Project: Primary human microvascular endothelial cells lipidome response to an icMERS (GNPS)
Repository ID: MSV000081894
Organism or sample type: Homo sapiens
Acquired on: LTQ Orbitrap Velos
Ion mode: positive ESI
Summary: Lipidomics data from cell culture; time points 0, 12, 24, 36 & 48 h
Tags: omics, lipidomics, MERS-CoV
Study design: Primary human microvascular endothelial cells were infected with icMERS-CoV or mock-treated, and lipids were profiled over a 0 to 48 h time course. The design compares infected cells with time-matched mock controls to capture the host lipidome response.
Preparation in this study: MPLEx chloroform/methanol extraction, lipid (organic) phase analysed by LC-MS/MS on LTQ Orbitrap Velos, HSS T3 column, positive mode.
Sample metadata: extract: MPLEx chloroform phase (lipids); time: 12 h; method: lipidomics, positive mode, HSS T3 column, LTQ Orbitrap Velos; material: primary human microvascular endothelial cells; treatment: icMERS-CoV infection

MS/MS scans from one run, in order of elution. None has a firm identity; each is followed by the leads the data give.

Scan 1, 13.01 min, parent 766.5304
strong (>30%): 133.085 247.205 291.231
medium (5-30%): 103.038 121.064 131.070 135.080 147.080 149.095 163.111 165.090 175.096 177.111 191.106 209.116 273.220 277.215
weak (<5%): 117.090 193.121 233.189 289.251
[M+NH4]+ of C39H72O13; a weak lead is CCCCCCCCCc1ccc(OCCOCCOCCOCCOCCOCCOCCOCCOCCOCCOCCOCCO)cc1 or something close to it. Confidence 0.53.
Chance of each structure for C39H72O13 [M+NH4]+: 36% CCCCCCCCCc1ccc(OCCOCCOCCOCCOCCOCCOCCOCCOCCOCCOCCOCCO)cc1; 4% CCC(C)CCC(CC)c1ccc(OCCOCCOCCOCCOCCOCCOCCOCCOCCOCCOCCOCCO)cc1; 3% CCCCCCC(C)(C)c1ccc(OCCOCCOCCOCCOCCOCCOCCOCCOCCOCCOCCOCCO)cc1; 57% none of these
Peaks: 103.038 C4H7O3+; 117.090 C6H13O2+; 121.064 C8H9O+; 131.070 C6H11O3+; 133.085 C6H13O3+; 135.080 C9H11O+; 147.080 C10H11O+; 149.095 C10H13O+; 163.111 C11H15O+; 165.090 C10H13O2+; 175.096 C8H15O4+; 177.111 C8H17O4+; 191.106 C12H15O2+; 193.121 C12H17O2+; 209.116 C12H17O3+; 233.189 C16H25O+; 247.205 C17H27O+; 273.220 C19H29O+; 277.215 C18H29O2+; 289.251 C20H33O+; 291.231 C19H31O2+

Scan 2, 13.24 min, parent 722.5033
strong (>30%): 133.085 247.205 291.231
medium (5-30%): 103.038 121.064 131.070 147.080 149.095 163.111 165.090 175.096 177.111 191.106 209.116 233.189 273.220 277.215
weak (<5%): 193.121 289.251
[M+NH4]+ of C37H68O12; a weak lead is CCCCCCCCCc1ccc(OCCOCCOCCOCCOCCOCCOCCOCCOCCOCCOCCO)cc1 or something close to it. Confidence 0.53.
Chance of each structure for C37H68O12 [M+NH4]+: 39% CCCCCCCCCc1ccc(OCCOCCOCCOCCOCCOCCOCCOCCOCCOCCOCCO)cc1; 5% CCCCCCC(C)(C)c1ccc(OCCOCCOCCOCCOCCOCCOCCOCCOCCOCCOCCO)cc1; 5% CCC(C)CCC(CC)c1ccc(OCCOCCOCCOCCOCCOCCOCCOCCOCCOCCOCCO)cc1; 4% CCCCCC(C)(CC)c1ccc(OCCOCCOCCOCCOCCOCCOCCOCCOCCOCCOCCO)cc1; 47% none of these
Peaks: 103.038 C4H7O3+; 121.064 C8H9O+; 131.070 C6H11O3+; 133.085 C6H13O3+; 147.080 C10H11O+; 149.095 C10H13O+; 163.111 C11H15O+; 165.090 C10H13O2+; 175.096 C8H15O4+; 177.111 C8H17O4+; 191.106 C12H15O2+; 193.121 C12H17O2+; 209.116 C12H17O3+; 233.189 C16H25O+; 247.205 C17H27O+; 273.220 C19H29O+; 277.215 C18H29O2+; 289.251 C20H33O+; 291.231 C19H31O2+

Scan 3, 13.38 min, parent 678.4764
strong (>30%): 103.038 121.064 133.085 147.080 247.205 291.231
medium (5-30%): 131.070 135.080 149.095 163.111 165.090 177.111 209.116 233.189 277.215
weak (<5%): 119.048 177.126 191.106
Ion C35H68NO11+, likely [M+NH4]+ of C35H64O11; structure open. Confidence 0.83.
Chance of each structure for C35H64O11 [M+NH4]+: 44% CCCCCCCCCc1ccc(OCCOCCOCCOCCOCCOCCOCCOCCOCCOCCO)cc1; 56% none of these
Peaks: 103.038 C4H7O3+; 119.048 C8H7O+; 121.064 C8H9O+; 131.070 C6H11O3+; 133.085 C6H13O3+; 135.080 C9H11O+; 147.080 C10H11O+; 149.095 C10H13O+; 163.111 C11H15O+; 165.090 C10H13O2+; 177.111 C8H17O4+; 177.126 C12H17O+; 191.106 C12H15O2+; 209.116 C12H17O3+; 233.189 C16H25O+; 247.205 C17H27O+; 277.215 C18H29O2+; 291.231 C19H31O2+

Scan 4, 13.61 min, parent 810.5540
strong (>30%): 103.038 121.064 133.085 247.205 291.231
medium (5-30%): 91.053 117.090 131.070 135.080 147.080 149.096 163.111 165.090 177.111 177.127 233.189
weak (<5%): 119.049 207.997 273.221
[M+NH4]+ of C41H76O14; a weak lead is CCCCCCCCCc1ccc(OCCOCCOCCOCCOCCOCCOCCOCCOCCOCCOCCOCCOCCO)cc1 or something close to it. Confidence 0.52.
Chance of each structure for C41H76O14 [M+NH4]+: 38% CCCCCCCCCc1ccc(OCCOCCOCCOCCOCCOCCOCCOCCOCCOCCOCCOCCOCCO)cc1; 6% CCC(C)CCC(CC)c1ccc(OCCOCCOCCOCCOCCOCCOCCOCCOCCOCCOCCOCCOCCO)cc1; 5% CCCCCCC(C)(C)c1ccc(OCCOCCOCCOCCOCCOCCOCCOCCOCCOCCOCCOCCOCCO)cc1; 4% CCCCCC(C)(CC)c1ccc(OCCOCCOCCOCCOCCOCCOCCOCCOCCOCCOCCOCCOCCO)cc1; 47% none of these
Peaks: 91.053 C7H7+; 103.038 C4H7O3+; 117.090 C6H13O2+; 119.049 C8H7O+; 121.064 C8H9O+; 131.070 C6H11O3+; 133.085 C6H13O3+; 135.080 C9H11O+; 147.080 C10H11O+; 149.096 C10H13O+; 163.111 C11H15O+; 165.090 C10H13O2+; 177.111 C8H17O4+; 177.127 C12H17O+; 233.189 C16H25O+; 247.205 C17H27O+; 291.231 C19H31O2+

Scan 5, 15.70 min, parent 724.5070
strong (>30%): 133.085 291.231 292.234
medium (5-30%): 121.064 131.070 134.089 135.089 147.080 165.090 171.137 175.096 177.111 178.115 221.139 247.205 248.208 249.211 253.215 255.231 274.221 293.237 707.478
Small ions: 171.137 C10H19O2+, 165.090 C10H13O2+, 133.085 C6H13O3+, 131.070 C6H11O3+, 121.064 C8H9O+. Often a marker: 133.085 (polyethylene glycol unit); isomers are possible.

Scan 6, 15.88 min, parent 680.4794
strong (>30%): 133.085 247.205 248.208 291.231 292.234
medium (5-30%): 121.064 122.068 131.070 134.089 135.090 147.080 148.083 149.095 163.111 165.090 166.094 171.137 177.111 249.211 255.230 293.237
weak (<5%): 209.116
Best ion formula, uncertain: C35H68NO11+. The selected precursor is its M+2 isotope peak. Confidence 0.57.

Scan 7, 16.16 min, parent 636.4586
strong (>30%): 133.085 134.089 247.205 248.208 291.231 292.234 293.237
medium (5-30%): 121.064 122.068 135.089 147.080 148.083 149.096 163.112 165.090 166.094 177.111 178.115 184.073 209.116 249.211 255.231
Small ions: 149.096 C10H13O+, 133.085 C6H13O3+, 121.064 C8H9O+. Often a marker: 133.085 (polyethylene glycol unit); isomers are possible.

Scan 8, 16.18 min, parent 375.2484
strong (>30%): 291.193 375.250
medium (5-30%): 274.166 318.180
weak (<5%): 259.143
Best ion formula, uncertain: C21H36NaO4+. Another ion of the same compound would help confirm this. Confidence 0.51.

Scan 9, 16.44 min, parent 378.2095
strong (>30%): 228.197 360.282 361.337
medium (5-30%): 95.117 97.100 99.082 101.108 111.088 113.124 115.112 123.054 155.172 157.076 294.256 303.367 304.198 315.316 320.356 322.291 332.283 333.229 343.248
Small ions: 157.076 C10H9N2+, 123.054 C6H7N2O+, 115.112 C7H15O+, 97.100 C7H13+.

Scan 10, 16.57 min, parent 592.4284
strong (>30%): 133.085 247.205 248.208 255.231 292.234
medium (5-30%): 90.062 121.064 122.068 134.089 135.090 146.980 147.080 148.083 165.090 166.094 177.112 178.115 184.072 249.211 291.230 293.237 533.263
Formula candidates: C33H58N3O6+ (73% of fragment height). Small ions: 133.085 C6H13O3+, 121.064 C8H9O+. Often a marker: 133.085 (polyethylene glycol unit); isomers are possible.

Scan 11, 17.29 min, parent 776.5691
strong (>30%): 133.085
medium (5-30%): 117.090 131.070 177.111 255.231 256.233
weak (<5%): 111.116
[M+NH4]+ of C38H78O14; a weak lead is CCCCCCCCCCCCOCCOCCOCCOCCOCCOCCOCCOCCOCCOCCOCCOCCOCCO or something close to it. Confidence 0.52.
Chance of each structure for C38H78O14 [M+NH4]+: 45% CCCCCCCCCCCCOCCOCCOCCOCCOCCOCCOCCOCCOCCOCCOCCOCCOCCO; 55% none of these
Peaks: 111.116 C8H15+; 117.090 C6H13O2+; 131.070 C6H11O3+; 133.085 C6H13O3+; 177.111 C8H17O4+; 255.231 C16H31O2+

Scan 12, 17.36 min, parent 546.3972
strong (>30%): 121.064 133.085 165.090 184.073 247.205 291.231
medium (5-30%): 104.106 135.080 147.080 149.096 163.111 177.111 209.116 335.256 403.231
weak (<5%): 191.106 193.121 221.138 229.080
Small ions: 163.111 C11H15O+, 149.096 C10H13O+, 135.080 C9H11O+, 133.085 C6H13O3+, 121.064 C8H9O+, 104.106 C5H14NO+. Often a marker: 133.085 (polyethylene glycol unit), 104.106 (choline); isomers are possible.

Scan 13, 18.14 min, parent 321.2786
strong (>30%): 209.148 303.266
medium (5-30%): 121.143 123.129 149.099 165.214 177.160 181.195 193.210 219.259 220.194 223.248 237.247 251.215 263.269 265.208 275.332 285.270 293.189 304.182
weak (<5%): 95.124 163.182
Best ion formula, uncertain: C21H37O2+. A better scan would help confirm this.

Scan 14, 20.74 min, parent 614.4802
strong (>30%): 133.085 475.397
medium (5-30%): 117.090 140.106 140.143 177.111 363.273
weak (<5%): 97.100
[M+NH4]+ of C31H64O10; a weak lead is CCCCCCCCCCCCCOCCOCCOCCOCCOCCOCCOCCOCCOCCO or something close to it. Confidence 0.50.
Chance of each structure for C31H64O10 [M+NH4]+: 25% CCCCCCCCCCCCCOCCOCCOCCOCCOCCOCCOCCOCCOCCO; 4% CC(C)CCCCCCCCCCOCCOCCOCCOCCOCCOCCOCCOCCOCCO; 71% none of these
Peaks: 97.100 C7H13+; 117.090 C6H13O2+; 133.085 C6H13O3+; 177.111 C8H17O4+

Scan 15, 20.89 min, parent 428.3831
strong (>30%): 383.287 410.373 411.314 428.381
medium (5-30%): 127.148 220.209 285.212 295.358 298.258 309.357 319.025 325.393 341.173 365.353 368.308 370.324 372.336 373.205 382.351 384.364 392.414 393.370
Mass differences fit H2O to 410.373. Small ions: 127.148 C9H19+.
